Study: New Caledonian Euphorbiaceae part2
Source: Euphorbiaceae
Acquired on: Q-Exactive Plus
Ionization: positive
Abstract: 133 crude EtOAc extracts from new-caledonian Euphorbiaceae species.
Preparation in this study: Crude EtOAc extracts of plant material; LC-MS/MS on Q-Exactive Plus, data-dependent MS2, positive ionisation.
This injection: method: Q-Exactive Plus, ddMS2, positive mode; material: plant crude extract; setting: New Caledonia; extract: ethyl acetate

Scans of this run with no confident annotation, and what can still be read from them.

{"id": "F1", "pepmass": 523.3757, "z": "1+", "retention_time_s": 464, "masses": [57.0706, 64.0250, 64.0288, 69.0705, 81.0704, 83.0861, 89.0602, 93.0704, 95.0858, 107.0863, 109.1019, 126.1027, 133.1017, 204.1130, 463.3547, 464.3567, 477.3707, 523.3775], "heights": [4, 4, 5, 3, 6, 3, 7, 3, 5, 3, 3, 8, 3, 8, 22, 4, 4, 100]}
Small ions: 133.1017 C10H13+, 126.1027 C6H12N3+, 109.1019 C8H13+, 107.0863 C8H11+, 95.0858 C7H11+, 93.0704 C7H9+, 89.0602 C4H9O2+, 83.0861 C6H11+, 81.0704 C6H9+, 69.0705 C5H9+. Commonly read as 89.0602 (polyethylene glycol unit), though other structures fit. Formula: undetermined. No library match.

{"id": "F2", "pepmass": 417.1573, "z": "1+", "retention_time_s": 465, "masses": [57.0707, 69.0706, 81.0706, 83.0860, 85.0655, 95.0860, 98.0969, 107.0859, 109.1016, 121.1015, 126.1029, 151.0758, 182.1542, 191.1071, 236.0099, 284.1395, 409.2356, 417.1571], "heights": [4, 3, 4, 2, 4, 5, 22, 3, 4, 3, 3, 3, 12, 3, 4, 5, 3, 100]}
Small ions: 151.0758 C9H11O2+, 126.1029 C6H12N3+, 121.1015 C9H13+, 109.1016 C8H13+, 107.0859 C8H11+, 98.0969 C6H12N+, 95.0860 C7H11+, 85.0655 C5H9O+, 83.0860 C6H11+, 81.0706 C6H9+, 69.0706 C5H9+. Formula: undetermined. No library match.

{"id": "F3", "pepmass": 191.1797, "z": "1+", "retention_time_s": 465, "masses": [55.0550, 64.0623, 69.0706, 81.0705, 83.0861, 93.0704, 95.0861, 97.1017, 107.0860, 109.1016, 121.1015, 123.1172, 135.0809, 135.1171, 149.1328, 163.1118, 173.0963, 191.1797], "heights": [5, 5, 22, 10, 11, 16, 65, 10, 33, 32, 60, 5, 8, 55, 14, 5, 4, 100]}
Small ions: 149.1328 C11H17+, 135.1171 C10H15+, 123.1172 C9H15+, 121.1015 C9H13+, 109.1016 C8H13+, 107.0860 C8H11+, 97.1017 C7H13+, 95.0861 C7H11+, 93.0704 C7H9+, 83.0861 C6H11+, 81.0705 C6H9+. Formula: undetermined. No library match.

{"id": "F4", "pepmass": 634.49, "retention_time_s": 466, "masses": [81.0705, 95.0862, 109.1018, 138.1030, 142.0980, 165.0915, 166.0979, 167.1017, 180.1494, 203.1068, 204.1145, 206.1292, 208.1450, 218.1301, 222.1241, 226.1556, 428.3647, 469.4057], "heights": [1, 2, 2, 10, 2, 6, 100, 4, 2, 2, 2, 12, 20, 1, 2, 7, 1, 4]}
Small ions: 166.0979 C8H12N3O+, 165.0915 C10H13O2+, 138.1030 C7H12N3+. Formula: undetermined. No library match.

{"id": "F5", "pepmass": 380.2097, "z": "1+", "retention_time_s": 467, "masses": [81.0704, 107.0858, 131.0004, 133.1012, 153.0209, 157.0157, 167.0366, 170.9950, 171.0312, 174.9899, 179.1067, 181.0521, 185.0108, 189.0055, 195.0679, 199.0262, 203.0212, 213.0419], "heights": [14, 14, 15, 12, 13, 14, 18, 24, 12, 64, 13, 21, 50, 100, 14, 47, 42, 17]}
Likely metal adduct ion. Estimated probability 0.54.

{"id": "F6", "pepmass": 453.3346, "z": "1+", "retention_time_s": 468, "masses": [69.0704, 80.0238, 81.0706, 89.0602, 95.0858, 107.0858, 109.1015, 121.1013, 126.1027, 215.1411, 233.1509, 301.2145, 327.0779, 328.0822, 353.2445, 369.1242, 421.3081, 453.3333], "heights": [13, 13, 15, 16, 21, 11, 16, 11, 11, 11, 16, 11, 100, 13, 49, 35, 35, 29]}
Small ions: 126.1027 C6H12N3+, 121.1013 C9H13+, 109.1015 C8H13+, 107.0858 C8H11+, 95.0858 C7H11+, 89.0602 C4H9O2+, 81.0706 C6H9+, 69.0704 C5H9+. Commonly read as 89.0602 (polyethylene glycol unit), though other structures fit. Formula: undetermined. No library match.

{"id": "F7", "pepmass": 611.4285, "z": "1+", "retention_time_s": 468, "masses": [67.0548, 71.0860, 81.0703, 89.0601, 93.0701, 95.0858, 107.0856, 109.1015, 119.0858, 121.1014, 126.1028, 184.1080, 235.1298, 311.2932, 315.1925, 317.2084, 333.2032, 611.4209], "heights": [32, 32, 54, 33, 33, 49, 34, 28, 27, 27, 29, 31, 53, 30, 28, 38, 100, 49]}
Small ions: 126.1028 C6H12N3+, 121.1014 C9H13+, 119.0858 C9H11+, 109.1015 C8H13+, 107.0856 C8H11+, 95.0858 C7H11+, 93.0701 C7H9+, 89.0601 C4H9O2+, 81.0703 C6H9+, 71.0860 C5H11+, 67.0548 C5H7+. Commonly read as 89.0601 (polyethylene glycol unit), though other structures fit. Formula: undetermined. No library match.

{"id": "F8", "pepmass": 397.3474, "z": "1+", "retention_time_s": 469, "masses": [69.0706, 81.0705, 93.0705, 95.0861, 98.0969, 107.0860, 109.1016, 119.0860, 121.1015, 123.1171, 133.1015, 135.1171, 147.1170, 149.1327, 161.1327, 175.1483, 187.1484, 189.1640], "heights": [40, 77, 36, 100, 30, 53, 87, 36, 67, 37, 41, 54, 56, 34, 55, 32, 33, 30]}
Small ions: 161.1327 C12H17+, 149.1327 C11H17+, 147.1170 C11H15+, 135.1171 C10H15+, 133.1015 C10H13+, 123.1171 C9H15+, 121.1015 C9H13+, 119.0860 C9H11+, 109.1016 C8H13+, 107.0860 C8H11+, 98.0969 C6H12N+, 95.0861 C7H11+, 93.0705 C7H9+, 81.0705 C6H9+. Formula: undetermined. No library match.

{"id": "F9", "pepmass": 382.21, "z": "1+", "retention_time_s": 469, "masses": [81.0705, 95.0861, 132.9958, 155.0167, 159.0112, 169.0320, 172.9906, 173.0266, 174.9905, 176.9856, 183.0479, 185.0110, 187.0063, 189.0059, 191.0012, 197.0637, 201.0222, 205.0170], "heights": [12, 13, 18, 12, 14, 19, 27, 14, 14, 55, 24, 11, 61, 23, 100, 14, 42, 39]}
Reads as calcium adduct ion (CaC13H34N4O6+). Estimated probability 0.57.

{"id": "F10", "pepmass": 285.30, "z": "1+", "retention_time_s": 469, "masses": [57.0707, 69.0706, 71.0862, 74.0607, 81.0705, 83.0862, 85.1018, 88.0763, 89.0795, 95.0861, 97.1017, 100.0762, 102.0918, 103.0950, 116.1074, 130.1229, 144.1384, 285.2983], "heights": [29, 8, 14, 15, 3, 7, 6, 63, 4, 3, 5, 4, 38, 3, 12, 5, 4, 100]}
Small ions: 85.1018 C6H13+, 83.0862 C6H11+, 81.0705 C6H9+, 74.0607 C3H8NO+, 71.0862 C5H11+, 69.0706 C5H9+. Formula: undetermined. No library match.

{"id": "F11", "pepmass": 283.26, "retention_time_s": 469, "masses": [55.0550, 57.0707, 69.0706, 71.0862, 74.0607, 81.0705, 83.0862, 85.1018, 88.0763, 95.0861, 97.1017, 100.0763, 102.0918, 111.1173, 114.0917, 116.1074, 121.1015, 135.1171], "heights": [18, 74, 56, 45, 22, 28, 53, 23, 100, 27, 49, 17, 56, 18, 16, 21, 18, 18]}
Small ions: 83.0862 C6H11+, 81.0705 C6H9+, 74.0607 C3H8NO+, 71.0862 C5H11+. Formula: undetermined. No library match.

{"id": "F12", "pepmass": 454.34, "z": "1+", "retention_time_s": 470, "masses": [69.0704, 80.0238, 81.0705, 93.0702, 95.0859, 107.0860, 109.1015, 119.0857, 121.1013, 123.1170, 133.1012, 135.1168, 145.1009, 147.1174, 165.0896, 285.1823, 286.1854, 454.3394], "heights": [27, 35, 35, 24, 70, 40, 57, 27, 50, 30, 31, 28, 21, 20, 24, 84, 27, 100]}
Ion formula probably C30H45O3+. The selected precursor is its M+1 isotope peak. Estimated probability 0.86.

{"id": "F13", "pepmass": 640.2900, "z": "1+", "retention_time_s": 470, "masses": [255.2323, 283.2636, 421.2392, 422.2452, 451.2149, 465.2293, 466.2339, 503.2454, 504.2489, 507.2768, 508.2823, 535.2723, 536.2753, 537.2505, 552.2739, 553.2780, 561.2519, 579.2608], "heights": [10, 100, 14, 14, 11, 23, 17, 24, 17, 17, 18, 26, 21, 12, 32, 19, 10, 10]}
Formula: undetermined. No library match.

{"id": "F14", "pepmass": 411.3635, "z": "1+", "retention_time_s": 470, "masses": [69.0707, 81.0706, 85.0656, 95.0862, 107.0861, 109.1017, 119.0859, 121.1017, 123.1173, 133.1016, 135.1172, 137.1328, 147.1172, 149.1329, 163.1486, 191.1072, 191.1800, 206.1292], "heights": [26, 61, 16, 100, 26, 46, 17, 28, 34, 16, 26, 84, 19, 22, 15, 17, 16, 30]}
Small ions: 163.1486 C12H19+, 149.1329 C11H17+, 147.1172 C11H15+, 137.1328 C10H17+, 135.1172 C10H15+, 133.1016 C10H13+, 123.1173 C9H15+, 121.1017 C9H13+, 119.0859 C9H11+, 109.1017 C8H13+, 107.0861 C8H11+, 95.0862 C7H11+. Formula: undetermined. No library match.

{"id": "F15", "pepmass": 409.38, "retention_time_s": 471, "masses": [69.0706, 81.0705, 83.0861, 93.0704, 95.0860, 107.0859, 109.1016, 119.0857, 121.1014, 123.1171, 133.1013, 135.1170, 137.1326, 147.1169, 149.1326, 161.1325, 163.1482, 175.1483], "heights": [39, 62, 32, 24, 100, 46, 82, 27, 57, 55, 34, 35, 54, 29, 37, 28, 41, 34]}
Small ions: 163.1482 C12H19+, 161.1325 C12H17+, 149.1326 C11H17+, 147.1169 C11H15+, 137.1326 C10H17+, 135.1170 C10H15+, 133.1013 C10H13+, 123.1171 C9H15+, 121.1014 C9H13+, 119.0857 C9H11+, 109.1016 C8H13+, 107.0859 C8H11+, 95.0860 C7H11+, 93.0704 C7H9+, 83.0861 C6H11+, 81.0705 C6H9+, 69.0706 C5H9+. Formula: undetermined. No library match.

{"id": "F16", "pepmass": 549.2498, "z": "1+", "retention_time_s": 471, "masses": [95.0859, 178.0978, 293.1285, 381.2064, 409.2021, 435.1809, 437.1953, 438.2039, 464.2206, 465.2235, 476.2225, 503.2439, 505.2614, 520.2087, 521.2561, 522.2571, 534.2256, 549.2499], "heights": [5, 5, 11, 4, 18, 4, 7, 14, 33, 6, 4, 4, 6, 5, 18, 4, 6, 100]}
Small ions: 95.0859 C7H11+. Formula: undetermined. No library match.

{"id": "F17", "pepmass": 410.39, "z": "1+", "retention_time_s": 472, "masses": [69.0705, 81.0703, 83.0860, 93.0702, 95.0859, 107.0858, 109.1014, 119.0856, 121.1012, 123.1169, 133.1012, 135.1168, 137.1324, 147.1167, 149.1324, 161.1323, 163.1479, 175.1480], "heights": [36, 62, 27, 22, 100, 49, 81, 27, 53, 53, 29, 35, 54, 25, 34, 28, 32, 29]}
Small ions: 163.1479 C12H19+, 161.1323 C12H17+, 149.1324 C11H17+, 147.1167 C11H15+, 137.1324 C10H17+, 135.1168 C10H15+, 133.1012 C10H13+, 123.1169 C9H15+, 121.1012 C9H13+, 119.0856 C9H11+, 109.1014 C8H13+, 107.0858 C8H11+, 95.0859 C7H11+, 93.0702 C7H9+, 83.0860 C6H11+, 81.0703 C6H9+, 69.0705 C5H9+. Formula: undetermined. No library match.

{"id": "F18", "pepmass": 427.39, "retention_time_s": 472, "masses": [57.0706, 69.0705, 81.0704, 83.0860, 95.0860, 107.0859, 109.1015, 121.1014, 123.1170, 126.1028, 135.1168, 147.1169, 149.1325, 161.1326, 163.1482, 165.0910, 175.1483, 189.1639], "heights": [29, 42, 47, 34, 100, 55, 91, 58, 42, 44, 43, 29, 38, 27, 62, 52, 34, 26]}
Small ions: 163.1482 C12H19+, 161.1326 C12H17+, 149.1325 C11H17+, 147.1169 C11H15+, 135.1168 C10H15+, 126.1028 C6H12N3+, 123.1170 C9H15+, 121.1014 C9H13+, 109.1015 C8H13+, 107.0859 C8H11+, 95.0860 C7H11+, 83.0860 C6H11+, 81.0704 C6H9+, 69.0705 C5H9+. Formula: undetermined. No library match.

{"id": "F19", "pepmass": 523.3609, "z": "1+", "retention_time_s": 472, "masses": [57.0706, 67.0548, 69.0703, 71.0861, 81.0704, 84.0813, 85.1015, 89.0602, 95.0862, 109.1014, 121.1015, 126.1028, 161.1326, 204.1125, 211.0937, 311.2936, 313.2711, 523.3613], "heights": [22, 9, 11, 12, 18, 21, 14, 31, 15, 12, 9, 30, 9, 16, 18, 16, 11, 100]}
Small ions: 161.1326 C12H17+, 126.1028 C6H12N3+, 121.1015 C9H13+, 109.1014 C8H13+, 95.0862 C7H11+, 89.0602 C4H9O2+, 85.1015 C6H13+, 84.0813 C5H10N+, 81.0704 C6H9+, 71.0861 C5H11+, 69.0703 C5H9+, 67.0548 C5H7+. Commonly read as 89.0602 (polyethylene glycol unit), 84.0813 (lysine or pipecolate immonium), though other structures fit. Formula: undetermined. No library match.

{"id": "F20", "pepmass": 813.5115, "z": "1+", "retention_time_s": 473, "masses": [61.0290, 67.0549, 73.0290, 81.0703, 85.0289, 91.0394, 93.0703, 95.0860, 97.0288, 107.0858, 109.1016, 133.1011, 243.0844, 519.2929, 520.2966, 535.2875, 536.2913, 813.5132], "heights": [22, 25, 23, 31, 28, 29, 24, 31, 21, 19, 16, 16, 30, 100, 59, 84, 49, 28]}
Small ions: 133.1011 C10H13+, 109.1016 C8H13+, 107.0858 C8H11+, 97.0288 C5H5O2+, 95.0860 C7H11+, 93.0703 C7H9+, 91.0394 C3H7O3+, 85.0289 C4H5O2+, 81.0703 C6H9+, 73.0290 C3H5O2+, 67.0549 C5H7+, 61.0290 C2H5O2+. Formula: undetermined. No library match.

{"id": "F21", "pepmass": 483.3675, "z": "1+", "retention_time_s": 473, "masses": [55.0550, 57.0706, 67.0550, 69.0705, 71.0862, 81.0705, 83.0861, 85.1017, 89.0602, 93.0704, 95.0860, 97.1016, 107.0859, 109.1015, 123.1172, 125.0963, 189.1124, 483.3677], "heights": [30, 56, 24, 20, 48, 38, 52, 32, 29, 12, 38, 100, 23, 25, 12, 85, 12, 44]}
Small ions: 125.0963 C8H13O+, 123.1172 C9H15+, 109.1015 C8H13+, 107.0859 C8H11+, 97.1016 C7H13+, 95.0860 C7H11+, 93.0704 C7H9+, 89.0602 C4H9O2+, 85.1017 C6H13+, 83.0861 C6H11+, 81.0705 C6H9+, 71.0862 C5H11+, 69.0705 C5H9+. Commonly read as 89.0602 (polyethylene glycol unit), though other structures fit. Formula: undetermined. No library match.

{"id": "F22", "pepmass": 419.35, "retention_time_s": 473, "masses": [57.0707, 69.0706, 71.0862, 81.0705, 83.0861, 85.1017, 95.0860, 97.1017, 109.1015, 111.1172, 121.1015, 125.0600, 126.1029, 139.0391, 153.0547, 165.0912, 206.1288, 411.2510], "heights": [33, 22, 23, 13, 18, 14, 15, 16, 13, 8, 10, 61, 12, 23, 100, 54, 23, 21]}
Small ions: 153.0547 C8H9O3+, 139.0391 C7H7O3+, 126.1029 C6H12N3+, 125.0600 C7H9O2+, 121.1015 C9H13+, 111.1172 C8H15+, 109.1015 C8H13+, 97.1017 C7H13+, 95.0860 C7H11+, 85.1017 C6H13+, 83.0861 C6H11+, 81.0705 C6H9+, 71.0862 C5H11+, 69.0706 C5H9+. Formula: undetermined. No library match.

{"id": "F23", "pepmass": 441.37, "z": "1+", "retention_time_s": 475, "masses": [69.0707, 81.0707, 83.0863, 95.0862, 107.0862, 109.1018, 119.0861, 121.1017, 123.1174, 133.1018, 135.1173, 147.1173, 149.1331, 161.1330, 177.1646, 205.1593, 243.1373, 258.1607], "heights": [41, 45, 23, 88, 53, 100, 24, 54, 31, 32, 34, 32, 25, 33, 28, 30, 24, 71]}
Small ions: 161.1330 C12H17+, 149.1331 C11H17+, 147.1173 C11H15+, 135.1173 C10H15+, 133.1018 C10H13+, 123.1174 C9H15+, 121.1017 C9H13+, 119.0861 C9H11+, 109.1018 C8H13+, 107.0862 C8H11+, 95.0862 C7H11+, 83.0863 C6H11+. Formula: undetermined. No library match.

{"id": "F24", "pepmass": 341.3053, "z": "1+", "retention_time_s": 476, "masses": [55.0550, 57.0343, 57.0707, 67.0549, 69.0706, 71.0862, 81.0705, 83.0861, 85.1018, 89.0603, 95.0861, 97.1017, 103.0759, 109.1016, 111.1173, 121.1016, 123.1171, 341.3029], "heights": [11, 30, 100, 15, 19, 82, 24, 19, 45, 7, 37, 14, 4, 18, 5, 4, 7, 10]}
Small ions: 123.1171 C9H15+, 111.1173 C8H15+, 109.1016 C8H13+, 97.1017 C7H13+, 95.0861 C7H11+, 89.0603 C4H9O2+, 85.1018 C6H13+, 83.0861 C6H11+, 81.0705 C6H9+, 71.0862 C5H11+. Formula: undetermined. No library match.

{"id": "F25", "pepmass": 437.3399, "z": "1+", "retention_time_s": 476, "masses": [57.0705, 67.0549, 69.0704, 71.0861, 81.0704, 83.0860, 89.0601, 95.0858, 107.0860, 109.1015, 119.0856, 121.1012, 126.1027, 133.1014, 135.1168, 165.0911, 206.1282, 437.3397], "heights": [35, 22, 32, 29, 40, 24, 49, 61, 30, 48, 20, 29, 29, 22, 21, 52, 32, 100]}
Small ions: 135.1168 C10H15+, 133.1014 C10H13+, 126.1027 C6H12N3+, 121.1012 C9H13+, 119.0856 C9H11+, 109.1015 C8H13+, 107.0860 C8H11+, 95.0858 C7H11+, 89.0601 C4H9O2+, 83.0860 C6H11+, 81.0704 C6H9+, 71.0861 C5H11+, 69.0704 C5H9+, 67.0549 C5H7+, 57.0705 C4H9+. Commonly read as 89.0601 (polyethylene glycol unit), though other structures fit. Formula: undetermined. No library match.
